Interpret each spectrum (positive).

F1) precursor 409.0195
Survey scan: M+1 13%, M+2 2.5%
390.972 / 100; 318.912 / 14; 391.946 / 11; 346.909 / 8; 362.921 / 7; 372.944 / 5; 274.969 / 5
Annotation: Likely inorganic or metal-containing ion. Estimated probability 0.65. Retention 587 s. Collision energy 35.

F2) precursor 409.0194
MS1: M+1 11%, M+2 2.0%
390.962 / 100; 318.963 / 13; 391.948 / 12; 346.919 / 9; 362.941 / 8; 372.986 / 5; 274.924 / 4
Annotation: Likely inorganic or metal-containing ion. Estimated probability 0.80. Retention 592 s. Collision energy 35.

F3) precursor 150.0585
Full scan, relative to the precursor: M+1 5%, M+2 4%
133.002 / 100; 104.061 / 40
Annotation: Tentative composition C5H12NO2S+. A better scan would help confirm this. Much of the strong signal is not assigned to this ion. Retention 577 s. Collision energy 35.

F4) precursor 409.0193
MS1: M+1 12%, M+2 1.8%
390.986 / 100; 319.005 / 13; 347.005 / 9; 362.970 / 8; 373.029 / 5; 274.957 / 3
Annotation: Likely inorganic or metal-containing ion. A better scan would help confirm this. Estimated probability 0.78. Retention 565 s. Collision energy 35.

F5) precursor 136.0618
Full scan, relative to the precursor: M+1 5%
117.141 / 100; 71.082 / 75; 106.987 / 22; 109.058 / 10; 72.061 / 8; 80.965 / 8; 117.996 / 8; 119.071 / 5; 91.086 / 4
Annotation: Tentative composition C5H6N5+. Much of the strong signal is not assigned to this ion. Retention 575 s. Collision energy 35.

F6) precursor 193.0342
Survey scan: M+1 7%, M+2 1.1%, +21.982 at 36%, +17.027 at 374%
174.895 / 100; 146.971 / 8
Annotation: Likely inorganic or metal-containing ion. A better scan would help confirm this. Estimated probability 0.78. Retention 568 s. Collision energy 35.

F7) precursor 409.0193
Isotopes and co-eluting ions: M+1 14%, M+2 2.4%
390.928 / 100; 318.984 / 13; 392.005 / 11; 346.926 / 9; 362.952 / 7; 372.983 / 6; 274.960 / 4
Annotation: Likely inorganic or metal-containing ion. Estimated probability 0.80. Retention 572 s. Collision energy 35.

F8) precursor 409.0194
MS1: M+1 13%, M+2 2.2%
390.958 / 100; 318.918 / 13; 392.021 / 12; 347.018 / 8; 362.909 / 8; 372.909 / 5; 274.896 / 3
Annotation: Likely inorganic or metal-containing ion. A better scan would help confirm this. Estimated probability 0.78. Retention 578 s. Collision energy 35.

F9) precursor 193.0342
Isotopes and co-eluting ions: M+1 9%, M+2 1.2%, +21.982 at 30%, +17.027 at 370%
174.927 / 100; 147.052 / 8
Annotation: Likely inorganic or metal-containing ion. A better scan would help confirm this. Estimated probability 0.78. Retention 567 s. Collision energy 35.

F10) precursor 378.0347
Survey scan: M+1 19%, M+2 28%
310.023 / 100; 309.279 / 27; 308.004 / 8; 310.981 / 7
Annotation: Likely inorganic or metal-containing ion. A better scan would help confirm this. Estimated probability 0.78. Retention 566 s. Collision energy 35.

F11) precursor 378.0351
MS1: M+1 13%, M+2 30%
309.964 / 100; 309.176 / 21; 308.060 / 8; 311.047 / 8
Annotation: Likely inorganic or metal-containing ion. A better scan would help confirm this. Estimated probability 0.78. Retention 592 s. Collision energy 35.

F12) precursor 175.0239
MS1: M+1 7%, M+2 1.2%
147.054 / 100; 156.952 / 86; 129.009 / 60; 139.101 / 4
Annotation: Likely inorganic or metal-containing ion. A better scan would help confirm this. Estimated probability 0.78. Retention 589 s. Collision energy 35.

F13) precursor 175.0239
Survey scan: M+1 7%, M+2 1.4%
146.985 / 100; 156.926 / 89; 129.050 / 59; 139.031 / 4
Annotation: Likely inorganic or metal-containing ion. A better scan would help confirm this. Estimated probability 0.78. Retention 591 s. Collision energy 35.

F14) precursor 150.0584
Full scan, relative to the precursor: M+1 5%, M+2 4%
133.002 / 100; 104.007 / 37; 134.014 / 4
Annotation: Tentative composition C5H12NO2S+. A better scan would help confirm this. Much of the strong signal is not assigned to this ion. Retention 575 s. Collision energy 35.

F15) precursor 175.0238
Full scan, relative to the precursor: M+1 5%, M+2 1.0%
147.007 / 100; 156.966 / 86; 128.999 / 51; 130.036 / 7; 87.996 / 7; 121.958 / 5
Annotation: Likely inorganic or metal-containing ion. A better scan would help confirm this. Estimated probability 0.78. Retention 584 s. Collision energy 35.

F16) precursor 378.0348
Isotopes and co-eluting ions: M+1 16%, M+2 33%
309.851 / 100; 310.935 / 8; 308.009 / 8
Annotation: Likely inorganic or metal-containing ion. A better scan would help confirm this. Estimated probability 0.78. Retention 568 s. Collision energy 35.

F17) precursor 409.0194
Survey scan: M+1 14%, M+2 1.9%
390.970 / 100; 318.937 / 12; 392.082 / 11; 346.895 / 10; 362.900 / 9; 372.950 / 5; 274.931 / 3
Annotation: Likely inorganic or metal-containing ion. A better scan would help confirm this. Estimated probability 0.78. Retention 584 s. Collision energy 35.

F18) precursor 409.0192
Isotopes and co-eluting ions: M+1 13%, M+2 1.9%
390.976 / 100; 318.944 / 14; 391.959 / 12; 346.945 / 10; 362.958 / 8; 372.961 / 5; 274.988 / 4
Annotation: Likely inorganic or metal-containing ion. Estimated probability 0.80. Retention 566 s. Collision energy 35.

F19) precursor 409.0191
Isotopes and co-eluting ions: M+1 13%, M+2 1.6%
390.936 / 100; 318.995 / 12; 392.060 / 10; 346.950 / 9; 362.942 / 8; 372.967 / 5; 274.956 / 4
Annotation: Likely inorganic or metal-containing ion. A better scan would help confirm this. Estimated probability 0.78. Retention 568 s. Collision energy 35.

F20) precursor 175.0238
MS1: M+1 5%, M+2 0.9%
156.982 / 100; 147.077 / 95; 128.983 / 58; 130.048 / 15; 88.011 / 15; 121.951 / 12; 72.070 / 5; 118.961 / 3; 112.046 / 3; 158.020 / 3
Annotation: Likely inorganic or metal-containing ion. A better scan would help confirm this. Estimated probability 0.78. Retention 580 s. Collision energy 35.

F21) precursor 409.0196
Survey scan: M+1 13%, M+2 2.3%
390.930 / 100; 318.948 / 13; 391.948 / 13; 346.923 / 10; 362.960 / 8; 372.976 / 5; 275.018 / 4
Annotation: Likely inorganic or metal-containing ion. Estimated probability 0.80. Retention 590 s. Collision energy 35.

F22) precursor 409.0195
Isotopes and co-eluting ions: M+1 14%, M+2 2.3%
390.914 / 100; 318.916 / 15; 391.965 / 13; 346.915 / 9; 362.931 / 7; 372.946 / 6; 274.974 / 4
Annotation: Likely inorganic or metal-containing ion. Estimated probability 0.80. Retention 589 s. Collision energy 35.

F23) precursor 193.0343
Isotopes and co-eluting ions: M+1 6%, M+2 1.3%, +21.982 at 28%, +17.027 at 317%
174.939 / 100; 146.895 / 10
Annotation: Likely inorganic or metal-containing ion. A better scan would help confirm this. Estimated probability 0.78. Retention 572 s. Collision energy 35.

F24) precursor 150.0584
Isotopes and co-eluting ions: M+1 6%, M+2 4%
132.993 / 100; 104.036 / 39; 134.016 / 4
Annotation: Tentative composition C5H12NO2S+. A better scan would help confirm this. Much of the strong signal is not assigned to this ion. Retention 573 s. Collision energy 35.

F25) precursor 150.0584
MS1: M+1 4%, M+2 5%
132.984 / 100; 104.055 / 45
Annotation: Tentative composition C5H12NO2S+. A better scan would help confirm this. Much of the strong signal is not assigned to this ion. Retention 579 s. Collision energy 35.

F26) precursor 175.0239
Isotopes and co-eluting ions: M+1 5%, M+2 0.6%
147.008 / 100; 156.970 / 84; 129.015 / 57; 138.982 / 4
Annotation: Likely inorganic or metal-containing ion. A better scan would help confirm this. Estimated probability 0.78. Retention 586 s. Collision energy 35.

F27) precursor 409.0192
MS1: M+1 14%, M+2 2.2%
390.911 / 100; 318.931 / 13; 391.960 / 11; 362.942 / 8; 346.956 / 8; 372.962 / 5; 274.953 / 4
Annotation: Likely inorganic or metal-containing ion. A better scan would help confirm this. Estimated probability 0.78. Retention 594 s. Collision energy 35.

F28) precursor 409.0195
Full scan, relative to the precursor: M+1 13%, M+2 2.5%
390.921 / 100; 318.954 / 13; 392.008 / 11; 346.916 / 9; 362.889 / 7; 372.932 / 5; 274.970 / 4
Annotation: Likely inorganic or metal-containing ion. A better scan would help confirm this. Estimated probability 0.78. Retention 577 s. Collision energy 35.

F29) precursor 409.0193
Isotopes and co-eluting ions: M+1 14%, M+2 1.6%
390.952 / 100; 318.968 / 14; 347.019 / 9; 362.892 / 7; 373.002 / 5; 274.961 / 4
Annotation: Likely inorganic or metal-containing ion. A better scan would help confirm this. Estimated probability 0.78. Retention 575 s. Collision energy 35.

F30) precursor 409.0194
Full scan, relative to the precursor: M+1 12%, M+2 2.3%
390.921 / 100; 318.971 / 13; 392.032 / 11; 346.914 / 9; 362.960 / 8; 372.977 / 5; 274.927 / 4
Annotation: Likely inorganic or metal-containing ion. A better scan would help confirm this. Estimated probability 0.78. Retention 581 s. Collision energy 35.

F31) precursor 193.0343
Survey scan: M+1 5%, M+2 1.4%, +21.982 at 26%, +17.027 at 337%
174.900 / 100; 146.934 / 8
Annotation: Likely inorganic or metal-containing ion. A better scan would help confirm this. Estimated probability 0.78. Retention 574 s. Collision energy 35.

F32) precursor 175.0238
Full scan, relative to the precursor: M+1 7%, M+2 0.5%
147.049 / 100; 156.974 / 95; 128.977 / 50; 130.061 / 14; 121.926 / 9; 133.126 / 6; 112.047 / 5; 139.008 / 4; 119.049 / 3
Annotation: Likely inorganic or metal-containing ion. A better scan would help confirm this. Estimated probability 0.78. Retention 582 s. Collision energy 35.

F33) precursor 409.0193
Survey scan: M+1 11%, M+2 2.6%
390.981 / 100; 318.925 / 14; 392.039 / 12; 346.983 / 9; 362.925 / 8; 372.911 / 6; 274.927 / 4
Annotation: Likely inorganic or metal-containing ion. A better scan would help confirm this. Estimated probability 0.78. Retention 570 s. Collision energy 35.

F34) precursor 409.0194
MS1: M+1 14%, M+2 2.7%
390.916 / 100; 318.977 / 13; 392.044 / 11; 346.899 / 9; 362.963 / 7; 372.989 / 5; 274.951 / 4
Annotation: Likely inorganic or metal-containing ion. A better scan would help confirm this. Estimated probability 0.78. Retention 580 s. Collision energy 35.

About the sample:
Listed for the study as a whole: Jatropha curcas, blank sample
Acquired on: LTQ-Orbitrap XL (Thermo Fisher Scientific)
Sample: isolate: KDRI2022_SE15_JC0001; organism: Jatropha curcas; dev stage: stage 1 (female flower-buds)
Data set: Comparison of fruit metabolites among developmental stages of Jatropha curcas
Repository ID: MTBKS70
